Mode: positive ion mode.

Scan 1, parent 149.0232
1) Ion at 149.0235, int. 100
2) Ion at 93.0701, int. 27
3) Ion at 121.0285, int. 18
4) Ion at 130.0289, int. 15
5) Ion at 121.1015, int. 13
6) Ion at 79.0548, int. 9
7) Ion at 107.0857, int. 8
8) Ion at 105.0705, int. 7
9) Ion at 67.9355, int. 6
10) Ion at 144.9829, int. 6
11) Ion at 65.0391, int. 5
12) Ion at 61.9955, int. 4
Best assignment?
Best ion formula, uncertain: C8H5O3+. RT = 6.1 min

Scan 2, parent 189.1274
1) Ion at 189.1275, int. 100 [C13H17O+ (precursor)]
2) Ion at 174.1042, int. 17 [C12H14O+•]
3) Ion at 148.0875, int. 6
4) Ion at 133.1016, int. 4 [C10H13+ loss of C3H4O]
5) Ion at 149.0235, int. 4
6) Ion at 83.0489, int. 4 [C5H7O+]
7) Ion at 133.1365, int. 3
Identity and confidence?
Best ion formula, uncertain: C13H17O+. RT = 6.2 min

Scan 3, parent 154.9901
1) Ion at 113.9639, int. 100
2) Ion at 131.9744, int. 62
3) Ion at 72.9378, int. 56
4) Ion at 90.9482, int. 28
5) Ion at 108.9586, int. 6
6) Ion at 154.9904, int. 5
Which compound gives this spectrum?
Reads as inorganic or metal-containing ion. RT = 6.2 min

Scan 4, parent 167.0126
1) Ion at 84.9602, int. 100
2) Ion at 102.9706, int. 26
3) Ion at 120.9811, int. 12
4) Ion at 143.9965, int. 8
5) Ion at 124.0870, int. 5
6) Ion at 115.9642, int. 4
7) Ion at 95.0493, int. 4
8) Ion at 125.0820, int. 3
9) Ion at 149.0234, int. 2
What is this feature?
Reads as inorganic or metal-containing ion. RT = 6.3 min

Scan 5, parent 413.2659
1) Ion at 413.2650, int. 100 [C24H38NaO4+ (precursor)]
2) Ion at 95.0862, int. 17 [C7H11+]
3) Ion at 121.1012, int. 9 [C9H13+]
4) Ion at 226.2733, int. 8
5) Ion at 139.1625, int. 8
6) Ion at 69.0707, int. 7 [C5H9+]
7) Ion at 109.1013, int. 7 [C8H13+]
8) Ion at 81.0707, int. 7 [C6H9+]
9) Ion at 284.2565, int. 7
10) Ion at 84.0536, int. 7
11) Ion at 112.0714, int. 6
12) Ion at 81.0064, int. 5
13) Ion at 63.0587, int. 5
What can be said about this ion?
Likely 7alpha-hydroxy-3-oxo-5beta-cholan-24-oate, CC(CCC(=O)O)C1CCC2C3C(O)CC4CC(=O)CCC4(C)C3CCC12C or a close isomer (C24H38O4, [M+Na]+). Likely class: Steroids and steroid derivatives. This scan alone may not settle the call. RT = 6.5 min.
Structure candidates for C24H38O4 [M+Na]+, most likely first: Apocholic acid, CC(CCC(=O)O)C1CCC2=C3CCC4CC(O)CCC4(C)C3CC(O)C21C: 28% | 7alpha-hydroxy-3-oxo-5beta-cholan-24-oate, CC(CCC(=O)O)C1CCC2C3C(O)CC4CC(=O)CCC4(C)C3CCC12C: 22% | CC(CCC(=O)O)C1CCC2C3CC(=O)C4CC(O)CCC4(C)C3CCC12C: 19% | COC(=O)CC(C)C1CCC2C3C(O)CC4CC(=O)CCC4(C)C3CCC12C: 5% | 3beta-Hydroxy-11-oxo-5beta-cholan-24-oic Acid, CC(CCC(=O)O)C1CCC2C3CCC4CC(O)CCC4(C)C3C(=O)CC12C: 3% | none of these: 23%

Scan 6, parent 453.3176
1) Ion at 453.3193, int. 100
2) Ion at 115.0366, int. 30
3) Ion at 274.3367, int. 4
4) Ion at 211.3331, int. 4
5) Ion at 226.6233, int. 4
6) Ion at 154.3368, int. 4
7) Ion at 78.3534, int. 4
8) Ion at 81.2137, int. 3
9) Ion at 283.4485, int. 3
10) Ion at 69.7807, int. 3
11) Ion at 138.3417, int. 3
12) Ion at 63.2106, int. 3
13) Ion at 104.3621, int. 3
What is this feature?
The ion is C24H46NaO6+. This scan alone may not settle the call. RT = 6.6 min

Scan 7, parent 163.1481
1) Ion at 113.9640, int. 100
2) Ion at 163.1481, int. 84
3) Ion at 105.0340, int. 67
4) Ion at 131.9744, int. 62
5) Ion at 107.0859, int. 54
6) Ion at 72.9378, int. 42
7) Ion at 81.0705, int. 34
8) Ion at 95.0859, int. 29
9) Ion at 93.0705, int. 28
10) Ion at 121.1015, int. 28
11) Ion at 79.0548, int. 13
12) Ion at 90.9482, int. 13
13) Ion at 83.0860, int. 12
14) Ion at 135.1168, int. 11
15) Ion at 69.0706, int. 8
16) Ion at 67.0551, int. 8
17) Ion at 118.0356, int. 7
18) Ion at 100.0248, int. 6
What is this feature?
Best ion formula, uncertain: C12H19+. RT = 6.6 min

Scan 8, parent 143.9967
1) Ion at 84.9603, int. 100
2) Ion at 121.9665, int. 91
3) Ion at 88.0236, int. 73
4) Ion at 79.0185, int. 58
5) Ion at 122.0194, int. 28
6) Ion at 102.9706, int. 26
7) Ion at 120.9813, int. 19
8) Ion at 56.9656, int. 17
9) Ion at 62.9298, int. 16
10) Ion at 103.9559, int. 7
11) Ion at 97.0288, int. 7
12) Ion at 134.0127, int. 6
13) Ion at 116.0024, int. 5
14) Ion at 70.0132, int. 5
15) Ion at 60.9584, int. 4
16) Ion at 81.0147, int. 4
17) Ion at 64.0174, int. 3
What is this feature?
By mass alone: 97.0288 C5H5O2+, 79.0185 C5H3O+. RT = 6.6 min

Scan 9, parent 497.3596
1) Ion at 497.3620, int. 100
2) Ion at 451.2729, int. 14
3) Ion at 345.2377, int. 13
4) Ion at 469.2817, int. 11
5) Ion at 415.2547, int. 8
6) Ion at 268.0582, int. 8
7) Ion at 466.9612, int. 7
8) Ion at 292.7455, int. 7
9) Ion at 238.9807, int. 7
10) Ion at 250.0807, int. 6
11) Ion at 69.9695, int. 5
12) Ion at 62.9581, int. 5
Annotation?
Best ion formula, uncertain: C30H50NaO4+. This scan alone may not settle the call. RT = 6.6 min

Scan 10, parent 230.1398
1) Ion at 230.1401, int. 100 [C12H16N5+ (precursor)]
2) Ion at 148.0874, int. 13 [C8H10N3+ loss of C4H6N2]
3) Ion at 124.0868, int. 10 [C6H10N3+]
4) Ion at 136.0715, int. 8
5) Ion at 88.0118, int. 7
6) Ion at 88.9001, int. 6
Identity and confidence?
Best ion formula, uncertain: C12H16N5+. RT = 6.7 min

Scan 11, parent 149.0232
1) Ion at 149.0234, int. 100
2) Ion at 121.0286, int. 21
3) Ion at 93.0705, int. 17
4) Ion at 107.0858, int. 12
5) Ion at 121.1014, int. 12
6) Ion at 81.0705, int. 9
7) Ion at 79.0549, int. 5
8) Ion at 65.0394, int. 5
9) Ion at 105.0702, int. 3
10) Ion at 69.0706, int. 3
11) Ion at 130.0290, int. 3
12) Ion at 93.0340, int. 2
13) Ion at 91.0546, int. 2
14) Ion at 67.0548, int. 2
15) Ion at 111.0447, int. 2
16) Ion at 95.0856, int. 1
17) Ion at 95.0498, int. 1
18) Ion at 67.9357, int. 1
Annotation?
The ion is C8H5O3+. RT = 6.7 min

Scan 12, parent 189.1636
1) Ion at 189.1638, int. 100 [C14H21+ (precursor)]
2) Ion at 149.0234, int. 27
3) Ion at 133.1012, int. 24 [C10H13+ loss of C4H8]
4) Ion at 107.0859, int. 22 [C8H11+ loss of C6H10]
5) Ion at 95.0860, int. 22 [C7H11+ loss of C7H10]
6) Ion at 93.0704, int. 17 [C7H9+ loss of C7H12]
7) Ion at 81.0704, int. 14 [C6H9+]
8) Ion at 147.1169, int. 13 [C11H15+ loss of C3H6]
9) Ion at 121.1013, int. 9 [C9H13+ loss of C5H8]
10) Ion at 119.0859, int. 9 [C9H11+ loss of C5H10]
11) Ion at 109.1014, int. 8 [C8H13+ loss of C6H8]
12) Ion at 105.0700, int. 7 [C8H9+ loss of C6H12]
13) Ion at 161.1325, int. 6 [C12H17+ loss of C2H4]
14) Ion at 67.0550, int. 5 [C5H7+]
15) Ion at 91.0547, int. 4 [C7H7+ loss of C7H14]
16) Ion at 79.0548, int. 4 [C6H7+]
17) Ion at 167.0550, int. 4
18) Ion at 171.1167, int. 3
Best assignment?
The ion is C14H21+. RT = 6.7 min

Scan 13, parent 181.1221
1) Ion at 121.1015, int. 100 [C9H13+ loss of C2H4O2]
2) Ion at 140.0684, int. 57
3) Ion at 116.9722, int. 48
4) Ion at 93.0704, int. 22 [C7H9+ loss of C4H8O2]
5) Ion at 163.1110, int. 21 [C11H15O+ loss of H2O]
6) Ion at 135.1168, int. 14 [C10H15+ loss of CH2O2]
7) Ion at 139.9883, int. 11
8) Ion at 181.1225, int. 11 [C11H17O2+ (precursor)]
9) Ion at 107.0860, int. 10 [C8H11+ loss of C3H6O2]
10) Ion at 119.0859, int. 10 [C9H11+ loss of C2H6O2]
11) Ion at 81.0705, int. 9 [C6H9+]
12) Ion at 145.1013, int. 8 [C11H13+ loss of 2 H2O]
13) Ion at 79.0549, int. 7 [C6H7+]
14) Ion at 122.1047, int. 6
15) Ion at 74.0971, int. 6
16) Ion at 56.9657, int. 6
17) Ion at 163.1002, int. 5
18) Ion at 146.0245, int. 5
What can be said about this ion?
The ion is C11H17O2+. This scan alone may not settle the call. RT = 6.7 min.
Structure candidates for C11H16O2 [M+H]+, most likely first: Dihydroactinidiolide, CC1(C)CCCC2(C)OC(=O)C=C12: 6% | O=C1CC2CCCC3CCCC32O1: 5% | 5,6,7a-trimethyl-3,3a,4,7-tetrahydro-1-benzofuran-2-one, CC1=C(C)CC2(C)OC(=O)CC2C1: 3% | none of these: 86%

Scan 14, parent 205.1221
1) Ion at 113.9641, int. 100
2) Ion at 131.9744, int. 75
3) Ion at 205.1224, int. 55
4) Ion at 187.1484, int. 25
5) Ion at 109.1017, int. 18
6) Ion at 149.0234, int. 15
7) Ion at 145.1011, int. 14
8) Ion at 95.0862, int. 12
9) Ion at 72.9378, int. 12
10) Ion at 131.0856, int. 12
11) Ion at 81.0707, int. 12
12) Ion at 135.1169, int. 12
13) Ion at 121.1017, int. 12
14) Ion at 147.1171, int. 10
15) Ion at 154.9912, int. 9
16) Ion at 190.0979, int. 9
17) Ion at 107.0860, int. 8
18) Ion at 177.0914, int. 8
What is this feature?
Best ion formula, uncertain: C13H17O2+. Some main peaks are unassigned, so the spectrum may be mixed. RT = 6.8 min

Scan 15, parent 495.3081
1) Ion at 155.0103, int. 100 [C3H8O5P+]
2) Ion at 98.9846, int. 49 [H4O4P+]
3) Ion at 173.0210, int. 20 [C3H10O6P+]
4) Ion at 229.0464, int. 10
5) Ion at 81.0705, int. 8 [C6H9+]
6) Ion at 95.0860, int. 7 [C7H11+]
7) Ion at 67.0549, int. 7 [C5H7+]
8) Ion at 109.1017, int. 5 [C8H13+]
9) Ion at 83.0862, int. 5 [C6H11+]
10) Ion at 97.1015, int. 5 [C7H13+]
11) Ion at 57.0341, int. 4 [C3H5O+]
12) Ion at 85.1016, int. 4
Which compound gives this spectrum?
Likely formula C24H47O8P ([M+H]+, ion C24H48O8P+). Likely class: Glycerophospholipids. RT = 6.8 min

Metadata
Species: Rattus norvegicus
Acquired on: Q Exactive
Preparation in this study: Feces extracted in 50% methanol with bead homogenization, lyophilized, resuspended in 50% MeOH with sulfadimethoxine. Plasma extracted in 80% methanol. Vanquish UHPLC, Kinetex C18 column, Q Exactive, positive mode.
Sample metadata: sleep: ad libitum; material: feces; latitude and longitude as deposited: 42.06 N, 87.67 W; method: C18 reverse phase, positive mode, Q Exactive; extract: methanol-water methanol-water (1:1); time: time point 4; treatment: control diet; strain: Sprague Dawley
Dataset: ONR Primary - Stool and Plasma
Keywords: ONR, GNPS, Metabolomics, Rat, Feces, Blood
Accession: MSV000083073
